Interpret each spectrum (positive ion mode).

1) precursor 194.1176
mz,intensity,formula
58.0660,14,C3H8N+
107.0495,4,C7H7O+ (loss of C4H9NO)
135.0441,55,C8H7O2+ (loss of C3H9N)
194.1174,100,precursor
Result: Tentatively (4-carboxyphenyl)methyl-trimethylazanium, C[N+](C)(C)Cc1ccc(C(=O)O)cc1 (C11H16NO2, [M]+). Retention time: 0.9 min.
Structure candidates for C11H16NO2 [M]+, most likely first: (4-carboxyphenyl)methyl-trimethylazanium, C[N+](C)(C)Cc1ccc(C(=O)O)cc1 58% | (3-carboxyphenyl)methyl-trimethylazanium, C[N+](C)(C)Cc1cccc(C(=O)O)c1 6% | other 36%

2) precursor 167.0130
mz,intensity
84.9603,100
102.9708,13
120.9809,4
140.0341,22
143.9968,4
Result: Reads as calcium adduct ion (CaC5H7N2O2+). Retention time: 1.0 min.

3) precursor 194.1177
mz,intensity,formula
58.0660,16,C3H8N+
107.0492,5,C7H7O+ (loss of C4H9NO)
135.0440,58,C8H7O2+ (loss of C3H9N)
194.1173,100,precursor
Result: Tentatively (4-carboxyphenyl)methyl-trimethylazanium, C[N+](C)(C)Cc1ccc(C(=O)O)cc1 (C11H16NO2, [M]+). Retention time: 1.0 min.
Structure candidates for C11H16NO2 [M]+, most likely first: (4-carboxyphenyl)methyl-trimethylazanium, C[N+](C)(C)Cc1ccc(C(=O)O)cc1 58% | (3-carboxyphenyl)methyl-trimethylazanium, C[N+](C)(C)Cc1cccc(C(=O)O)c1 6% | other 36%

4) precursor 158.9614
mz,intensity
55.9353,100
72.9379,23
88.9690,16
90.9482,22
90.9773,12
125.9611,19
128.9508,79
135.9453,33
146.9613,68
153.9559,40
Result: Likely inorganic or metal-containing ion. Retention time: 1.0 min.

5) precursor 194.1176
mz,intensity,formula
58.0660,16,C3H8N+
107.0494,4,C7H7O+ (loss of C4H9NO)
135.0441,54,C8H7O2+ (loss of C3H9N)
194.1175,100,precursor
Result: Tentatively (4-carboxyphenyl)methyl-trimethylazanium, C[N+](C)(C)Cc1ccc(C(=O)O)cc1 (C11H16NO2, [M]+). Retention time: 0.9 min.
Structure candidates for C11H16NO2 [M]+, most likely first: (4-carboxyphenyl)methyl-trimethylazanium, C[N+](C)(C)Cc1ccc(C(=O)O)cc1 58% | (3-carboxyphenyl)methyl-trimethylazanium, C[N+](C)(C)Cc1cccc(C(=O)O)c1 6% | other 36%

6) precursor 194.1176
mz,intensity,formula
58.0660,16,C3H8N+
107.0495,5,C7H7O+ (loss of C4H9NO)
135.0441,55,C8H7O2+ (loss of C3H9N)
194.1175,100,precursor
Result: Tentatively (4-carboxyphenyl)methyl-trimethylazanium, C[N+](C)(C)Cc1ccc(C(=O)O)cc1 (C11H16NO2, [M]+). Retention time: 1.1 min.
Structure candidates for C11H16NO2 [M]+, most likely first: (4-carboxyphenyl)methyl-trimethylazanium, C[N+](C)(C)Cc1ccc(C(=O)O)cc1 58% | (3-carboxyphenyl)methyl-trimethylazanium, C[N+](C)(C)Cc1cccc(C(=O)O)c1 6% | other 36%

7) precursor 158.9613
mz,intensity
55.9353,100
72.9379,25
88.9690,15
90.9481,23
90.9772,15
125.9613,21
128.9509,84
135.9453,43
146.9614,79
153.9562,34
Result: Likely inorganic or metal-containing ion. Retention time: 0.9 min.

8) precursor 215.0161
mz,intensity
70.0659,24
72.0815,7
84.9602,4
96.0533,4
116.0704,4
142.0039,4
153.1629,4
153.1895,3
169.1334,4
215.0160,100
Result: Likely inorganic or metal-containing ion. This scan alone may not settle the call. Retention time: 0.6 min.

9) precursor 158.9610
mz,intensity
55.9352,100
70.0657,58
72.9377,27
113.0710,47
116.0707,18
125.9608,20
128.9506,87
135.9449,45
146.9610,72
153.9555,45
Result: Likely inorganic or metal-containing ion. Retention time: 0.7 min.

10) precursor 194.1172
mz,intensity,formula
58.0659,17,C3H8N+
107.0490,3,C7H7O+ (loss of C4H9NO)
135.0437,57,C8H7O2+ (loss of C3H9N)
194.1170,100,precursor
Result: Tentatively (4-carboxyphenyl)methyl-trimethylazanium, C[N+](C)(C)Cc1ccc(C(=O)O)cc1 (C11H16NO2, [M]+). Retention time: 0.8 min.
Structure candidates for C11H16NO2 [M]+, most likely first: (4-carboxyphenyl)methyl-trimethylazanium, C[N+](C)(C)Cc1ccc(C(=O)O)cc1 58% | (3-carboxyphenyl)methyl-trimethylazanium, C[N+](C)(C)Cc1cccc(C(=O)O)c1 6% | other 36%

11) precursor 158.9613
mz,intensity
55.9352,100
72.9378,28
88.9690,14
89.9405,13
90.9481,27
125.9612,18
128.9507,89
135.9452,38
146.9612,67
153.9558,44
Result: Likely inorganic or metal-containing ion. Retention time: 1.0 min.

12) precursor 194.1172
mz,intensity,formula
58.0658,13,C3H8N+
88.0396,18,C3H6NO2+
107.0490,4,C7H7O+ (loss of C4H9NO)
135.0436,53,C8H7O2+ (loss of C3H9N)
194.1168,100,precursor
Result: Tentatively (4-carboxyphenyl)methyl-trimethylazanium, C[N+](C)(C)Cc1ccc(C(=O)O)cc1 (C11H16NO2, [M]+). Retention time: 0.7 min.
Structure candidates for C11H16NO2 [M]+, most likely first: (4-carboxyphenyl)methyl-trimethylazanium, C[N+](C)(C)Cc1ccc(C(=O)O)cc1 56% | (3-carboxyphenyl)methyl-trimethylazanium, C[N+](C)(C)Cc1cccc(C(=O)O)c1 6% | other 38%

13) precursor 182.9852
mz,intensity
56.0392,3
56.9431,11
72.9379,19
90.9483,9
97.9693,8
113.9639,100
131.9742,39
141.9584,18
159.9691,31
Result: Likely inorganic or metal-containing ion. Retention time: 1.0 min.

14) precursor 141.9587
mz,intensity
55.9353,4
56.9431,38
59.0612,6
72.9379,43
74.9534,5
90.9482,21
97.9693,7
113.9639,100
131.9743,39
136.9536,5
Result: Likely inorganic or metal-containing ion. Retention time: 0.4 min.

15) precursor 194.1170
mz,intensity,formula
58.0658,14,C3H8N+
107.0490,3,C7H7O+ (loss of C4H9NO)
135.0436,55,C8H7O2+ (loss of C3H9N)
194.1168,100,precursor
Result: Tentatively (4-carboxyphenyl)methyl-trimethylazanium, C[N+](C)(C)Cc1ccc(C(=O)O)cc1 (C11H16NO2, [M]+). Retention time: 0.8 min.
Structure candidates for C11H16NO2 [M]+, most likely first: (4-carboxyphenyl)methyl-trimethylazanium, C[N+](C)(C)Cc1ccc(C(=O)O)cc1 58% | (3-carboxyphenyl)methyl-trimethylazanium, C[N+](C)(C)Cc1cccc(C(=O)O)c1 6% | other 36%

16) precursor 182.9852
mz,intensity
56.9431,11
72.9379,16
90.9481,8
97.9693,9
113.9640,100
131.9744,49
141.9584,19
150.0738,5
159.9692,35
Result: Likely inorganic or metal-containing ion. Retention time: 1.1 min.

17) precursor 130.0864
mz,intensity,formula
70.0659,8,C4H8N+ (loss of C2H4O2)
84.0451,36,C4H6NO+ (loss of C2H6O)
84.0814,100,C5H10N+ (loss of CH2O2)
130.0863,47,precursor
Result: Tentatively Pipecolic acid, O=C(O)C1CCCCN1 (C6H11NO2, [M+H]+). Retention time: 0.5 min.
Structure candidates for C6H11NO2 [M+H]+, most likely first: Pipecolic acid, O=C(O)C1CCCCN1 70% | other 30%

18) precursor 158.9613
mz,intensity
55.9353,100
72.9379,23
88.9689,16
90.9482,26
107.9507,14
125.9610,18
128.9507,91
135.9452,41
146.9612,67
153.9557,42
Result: Likely inorganic or metal-containing ion. Retention time: 1.1 min.

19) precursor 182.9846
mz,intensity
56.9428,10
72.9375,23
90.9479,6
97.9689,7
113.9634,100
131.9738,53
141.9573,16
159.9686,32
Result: Likely inorganic or metal-containing ion. Retention time: 0.8 min.

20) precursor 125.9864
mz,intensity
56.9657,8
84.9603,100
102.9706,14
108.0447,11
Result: Reads as calcium adduct ion (CaC3H4NO2+). Retention time: 1.1 min.

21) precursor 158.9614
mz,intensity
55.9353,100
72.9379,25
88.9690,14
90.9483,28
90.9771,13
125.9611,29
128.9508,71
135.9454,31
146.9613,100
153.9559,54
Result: Likely inorganic or metal-containing ion. Retention time: 1.2 min.

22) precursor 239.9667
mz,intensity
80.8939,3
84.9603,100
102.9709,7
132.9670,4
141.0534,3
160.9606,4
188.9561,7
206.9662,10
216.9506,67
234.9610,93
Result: Likely inorganic or metal-containing ion. Retention time: 0.4 min.

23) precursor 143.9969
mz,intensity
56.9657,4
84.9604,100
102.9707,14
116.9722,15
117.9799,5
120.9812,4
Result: Likely inorganic or metal-containing ion. Retention time: 0.4 min.

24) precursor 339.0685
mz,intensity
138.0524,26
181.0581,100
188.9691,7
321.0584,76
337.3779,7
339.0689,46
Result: Losses from the precursor: H2O to 321.0584. Retention time: 0.7 min.

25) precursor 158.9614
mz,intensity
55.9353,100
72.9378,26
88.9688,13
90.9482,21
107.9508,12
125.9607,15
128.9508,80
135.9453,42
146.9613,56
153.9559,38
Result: Likely inorganic or metal-containing ion. Retention time: 0.9 min.

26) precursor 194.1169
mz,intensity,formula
58.0660,16,C3H8N+
107.0493,4,C7H7O+ (loss of C4H9NO)
135.0441,58,C8H7O2+ (loss of C3H9N)
194.1174,100,precursor
Result: Tentatively (4-carboxyphenyl)methyl-trimethylazanium, C[N+](C)(C)Cc1ccc(C(=O)O)cc1 (C11H16NO2, [M]+). Retention time: 0.9 min.
Structure candidates for C11H16NO2 [M]+, most likely first: (4-carboxyphenyl)methyl-trimethylazanium, C[N+](C)(C)Cc1ccc(C(=O)O)cc1 58% | (3-carboxyphenyl)methyl-trimethylazanium, C[N+](C)(C)Cc1cccc(C(=O)O)c1 6% | other 36%

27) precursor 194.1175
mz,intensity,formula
58.0660,16,C3H8N+
107.0494,2,
135.0440,54,C8H7O2+ (loss of C3H9N)
194.1174,100,precursor
Result: Tentatively (4-carboxyphenyl)methyl-trimethylazanium, C[N+](C)(C)Cc1ccc(C(=O)O)cc1 (C11H16NO2, [M]+). Retention time: 0.6 min.
Structure candidates for C11H16NO2 [M]+, most likely first: (4-carboxyphenyl)methyl-trimethylazanium, C[N+](C)(C)Cc1ccc(C(=O)O)cc1 58% | (3-carboxyphenyl)methyl-trimethylazanium, C[N+](C)(C)Cc1cccc(C(=O)O)c1 6% | other 36%

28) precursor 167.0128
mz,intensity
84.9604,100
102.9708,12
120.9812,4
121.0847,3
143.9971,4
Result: Likely inorganic or metal-containing ion. Retention time: 0.9 min.

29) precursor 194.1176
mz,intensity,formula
58.0660,18,C3H8N+
107.0491,4,C7H7O+ (loss of C4H9NO)
135.0440,59,C8H7O2+ (loss of C3H9N)
194.1174,100,precursor
Result: Tentatively (4-carboxyphenyl)methyl-trimethylazanium, C[N+](C)(C)Cc1ccc(C(=O)O)cc1 (C11H16NO2, [M]+). Retention time: 1.1 min.
Structure candidates for C11H16NO2 [M]+, most likely first: (4-carboxyphenyl)methyl-trimethylazanium, C[N+](C)(C)Cc1ccc(C(=O)O)cc1 58% | (3-carboxyphenyl)methyl-trimethylazanium, C[N+](C)(C)Cc1cccc(C(=O)O)c1 6% | other 36%

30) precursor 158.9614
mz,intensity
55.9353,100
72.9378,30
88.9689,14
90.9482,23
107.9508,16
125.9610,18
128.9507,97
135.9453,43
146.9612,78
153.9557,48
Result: Likely inorganic or metal-containing ion. Retention time: 1.1 min.

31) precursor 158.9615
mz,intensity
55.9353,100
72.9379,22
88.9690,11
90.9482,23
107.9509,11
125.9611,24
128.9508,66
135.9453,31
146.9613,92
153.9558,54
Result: Likely inorganic or metal-containing ion. Retention time: 0.4 min.

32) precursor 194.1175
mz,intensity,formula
58.0660,17,C3H8N+
107.0494,4,C7H7O+ (loss of C4H9NO)
135.0440,55,C8H7O2+ (loss of C3H9N)
194.1174,100,precursor
Result: Tentatively (4-carboxyphenyl)methyl-trimethylazanium, C[N+](C)(C)Cc1ccc(C(=O)O)cc1 (C11H16NO2, [M]+). Retention time: 1.0 min.
Structure candidates for C11H16NO2 [M]+, most likely first: (4-carboxyphenyl)methyl-trimethylazanium, C[N+](C)(C)Cc1ccc(C(=O)O)cc1 58% | (3-carboxyphenyl)methyl-trimethylazanium, C[N+](C)(C)Cc1cccc(C(=O)O)c1 6% | other 36%

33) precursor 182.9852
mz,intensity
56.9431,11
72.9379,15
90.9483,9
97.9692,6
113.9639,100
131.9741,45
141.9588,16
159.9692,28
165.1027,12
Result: Likely inorganic or metal-containing ion. Retention time: 1.1 min.

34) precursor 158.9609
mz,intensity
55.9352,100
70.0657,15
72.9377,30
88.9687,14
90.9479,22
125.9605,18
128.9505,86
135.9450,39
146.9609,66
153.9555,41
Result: Likely inorganic or metal-containing ion. Retention time: 0.8 min.

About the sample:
Species: Pueraria montana var. lobata
Mass spectrometer: orbitrap Q-Exactive focus
Study design: An aqueous decoction extract of Pueraria lobata root, rich in isoflavones, was applied to ex vivo porcine jejunum in Ussing chambers to study absorption and intestinal biotransformation. The initial stock solution was compared with the donor compartment after 100 min of membrane exposure by LC-MS.
Material: root aqueous extract
Study: 2107 absorption Pueraria montana lobata
Keywords: Isoflavones, Pueraria montana var. lobata, intestinal permeability, intestinal biotransformation, Ussing chamber, untargeted mass spectrometry
MassIVE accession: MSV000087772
